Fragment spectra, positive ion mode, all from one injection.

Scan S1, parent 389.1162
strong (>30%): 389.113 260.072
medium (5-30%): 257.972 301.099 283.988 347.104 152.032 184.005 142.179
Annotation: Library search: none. No confident formula. tR 27.6 min.

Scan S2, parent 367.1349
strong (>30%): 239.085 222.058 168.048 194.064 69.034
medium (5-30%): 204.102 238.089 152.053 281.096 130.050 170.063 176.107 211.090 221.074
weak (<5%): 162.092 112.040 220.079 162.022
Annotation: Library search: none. No confident formula. tR 27.7 min.

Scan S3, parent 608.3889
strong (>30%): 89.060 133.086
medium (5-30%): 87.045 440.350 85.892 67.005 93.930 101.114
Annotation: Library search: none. No confident formula. Small ions: 89.060 C4H9O2+, 87.045 C4H7O2+. Possible markers: 89.060 (polyethylene glycol unit). tR 27.7 min.

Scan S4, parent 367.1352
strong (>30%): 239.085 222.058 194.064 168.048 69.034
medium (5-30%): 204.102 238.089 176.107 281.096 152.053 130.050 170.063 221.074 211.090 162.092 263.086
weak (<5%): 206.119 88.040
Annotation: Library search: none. No confident formula. tR 27.7 min.

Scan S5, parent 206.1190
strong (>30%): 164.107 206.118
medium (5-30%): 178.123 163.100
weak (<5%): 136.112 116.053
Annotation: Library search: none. No confident formula. tR 27.7 min.

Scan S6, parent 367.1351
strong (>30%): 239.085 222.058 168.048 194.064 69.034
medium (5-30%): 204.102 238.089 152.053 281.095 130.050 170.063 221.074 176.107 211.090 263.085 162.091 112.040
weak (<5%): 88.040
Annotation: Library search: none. No confident formula. Small ions: 112.040 C5H6NO2+. tR 27.7 min.

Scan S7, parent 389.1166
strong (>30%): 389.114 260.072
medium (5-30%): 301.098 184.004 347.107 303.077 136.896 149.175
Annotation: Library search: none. No confident formula. tR 27.7 min.

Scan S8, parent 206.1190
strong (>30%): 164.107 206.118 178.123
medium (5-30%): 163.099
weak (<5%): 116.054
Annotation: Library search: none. No confident formula. tR 27.7 min.

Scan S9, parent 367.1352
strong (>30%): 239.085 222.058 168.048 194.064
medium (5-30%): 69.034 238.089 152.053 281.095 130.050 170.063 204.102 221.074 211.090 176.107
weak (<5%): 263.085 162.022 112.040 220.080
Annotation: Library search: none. No confident formula. tR 27.7 min.

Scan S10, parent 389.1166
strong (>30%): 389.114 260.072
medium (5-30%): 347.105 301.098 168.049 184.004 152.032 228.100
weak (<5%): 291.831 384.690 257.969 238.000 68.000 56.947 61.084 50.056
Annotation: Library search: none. No confident formula. tR 27.7 min.

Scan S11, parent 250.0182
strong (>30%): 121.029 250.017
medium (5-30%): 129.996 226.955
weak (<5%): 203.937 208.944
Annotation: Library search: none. No confident formula. tR 27.8 min.

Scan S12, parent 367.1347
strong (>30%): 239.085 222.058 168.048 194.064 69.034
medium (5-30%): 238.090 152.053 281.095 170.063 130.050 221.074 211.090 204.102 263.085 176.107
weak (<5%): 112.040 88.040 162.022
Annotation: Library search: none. No confident formula. tR 27.8 min.

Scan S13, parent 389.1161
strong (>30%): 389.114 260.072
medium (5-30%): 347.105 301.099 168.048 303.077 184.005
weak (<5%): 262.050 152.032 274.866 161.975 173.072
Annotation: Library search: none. No confident formula. tR 27.8 min.

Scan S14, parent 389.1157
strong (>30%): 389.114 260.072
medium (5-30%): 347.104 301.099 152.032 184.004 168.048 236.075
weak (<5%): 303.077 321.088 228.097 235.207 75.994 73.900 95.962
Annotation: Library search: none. No confident formula. tR 27.8 min.

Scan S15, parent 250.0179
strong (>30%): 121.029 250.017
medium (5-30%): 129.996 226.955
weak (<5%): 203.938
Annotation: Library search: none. No confident formula. tR 27.8 min.

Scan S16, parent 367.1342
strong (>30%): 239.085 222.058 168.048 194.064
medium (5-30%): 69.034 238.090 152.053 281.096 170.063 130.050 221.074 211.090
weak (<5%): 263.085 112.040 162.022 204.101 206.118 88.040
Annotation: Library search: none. No confident formula. tR 27.8 min.

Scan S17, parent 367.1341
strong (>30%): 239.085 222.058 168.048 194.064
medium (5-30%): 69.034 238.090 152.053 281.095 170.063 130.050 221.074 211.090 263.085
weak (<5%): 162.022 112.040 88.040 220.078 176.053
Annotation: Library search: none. No confident formula. tR 27.8 min.

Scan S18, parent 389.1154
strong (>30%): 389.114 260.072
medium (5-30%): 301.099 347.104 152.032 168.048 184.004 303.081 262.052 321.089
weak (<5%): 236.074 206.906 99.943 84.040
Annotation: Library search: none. No confident formula. tR 27.8 min.

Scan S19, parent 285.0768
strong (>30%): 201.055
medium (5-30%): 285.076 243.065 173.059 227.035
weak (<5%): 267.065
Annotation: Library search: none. No confident formula. tR 27.9 min.

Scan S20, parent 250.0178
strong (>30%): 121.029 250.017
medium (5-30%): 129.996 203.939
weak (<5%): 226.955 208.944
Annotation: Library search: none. No confident formula. tR 27.9 min.

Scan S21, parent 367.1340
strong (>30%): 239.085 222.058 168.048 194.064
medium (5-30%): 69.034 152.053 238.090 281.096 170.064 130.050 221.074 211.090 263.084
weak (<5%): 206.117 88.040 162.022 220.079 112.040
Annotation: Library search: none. No confident formula. tR 27.9 min.

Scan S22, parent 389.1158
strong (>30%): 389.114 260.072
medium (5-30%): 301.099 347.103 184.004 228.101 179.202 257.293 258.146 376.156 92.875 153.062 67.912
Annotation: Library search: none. No confident formula. tR 27.9 min.

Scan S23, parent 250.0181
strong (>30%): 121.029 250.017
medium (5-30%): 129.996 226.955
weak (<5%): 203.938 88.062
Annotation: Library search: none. No confident formula. tR 27.9 min.

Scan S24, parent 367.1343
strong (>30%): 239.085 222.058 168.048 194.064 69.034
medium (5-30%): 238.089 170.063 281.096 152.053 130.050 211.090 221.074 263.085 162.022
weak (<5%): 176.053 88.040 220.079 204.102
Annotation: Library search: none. No confident formula. tR 27.9 min.

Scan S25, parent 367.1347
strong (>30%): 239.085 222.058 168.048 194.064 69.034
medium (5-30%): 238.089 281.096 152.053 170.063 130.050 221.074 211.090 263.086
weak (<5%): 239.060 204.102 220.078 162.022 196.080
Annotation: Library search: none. No confident formula. Small ions: 130.050 C5H8NO3+. tR 27.9 min.

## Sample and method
Organism or sample type: Streptomyces coelicolor
Acquired on: Diones UltiMate 3000
Preparation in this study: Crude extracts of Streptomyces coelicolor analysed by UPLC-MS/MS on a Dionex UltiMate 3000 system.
Study design: UPLC-MS/MS of crude extracts from Streptomyces coelicolor strains, apparently including mutants named actAB, soxR and 511, 145.
Project: Streptomyces data August 2019
MassIVE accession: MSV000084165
